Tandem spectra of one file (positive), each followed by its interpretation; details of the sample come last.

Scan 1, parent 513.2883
101.059 <12> C5H9O2+
209.117 <4> C12H17O3+
327.206 <6>
459.281 <2>
513.283 <100> C28H42NaO7+ precursor
Tentative composition C28H42NaO7+. This ion alone may not settle the call. RT 617 s.

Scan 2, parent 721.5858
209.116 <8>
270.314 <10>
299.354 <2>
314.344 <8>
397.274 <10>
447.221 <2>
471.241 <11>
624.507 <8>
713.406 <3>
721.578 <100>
Tentative composition C46H78N2O2P+. This scan alone may not settle the call. RT 618 s.

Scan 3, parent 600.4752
89.059 <23> C4H9O2+
133.086 <28> C6H13O3+
139.072 <14>
177.112 <8> C8H17O4+
229.145 <8> C12H21O4+
235.166 <5>
279.232 <14> C18H31O2+
309.189 <14> C14H29O7+
323.221 <3> C19H31O4+
415.254 <42> C18H39O10+
416.255 <12>
583.432 <11>
600.466 <100> C30H66NO10+ precursor
[M+NH4]+ of C30H62O10; probably Polidocanol, CCCCCCCCCCCCOCCOCCOCCOCCOCCOCCOCCOCCOCCO or a near isomer. RT 628 s.
Chance of each structure for C30H62O10 [M+NH4]+: Polidocanol, CCCCCCCCCCCCOCCOCCOCCOCCOCCOCCOCCOCCOCCO, p=87%; not listed, p=13%

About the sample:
Mass spectrometer: 6560 Q-TOF LC/MS
Study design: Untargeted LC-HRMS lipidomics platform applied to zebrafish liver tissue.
Sample metadata: run type: pooled QC
Data set: Lipidomics of zebrafish liver tissues
Keywords: lipidomics
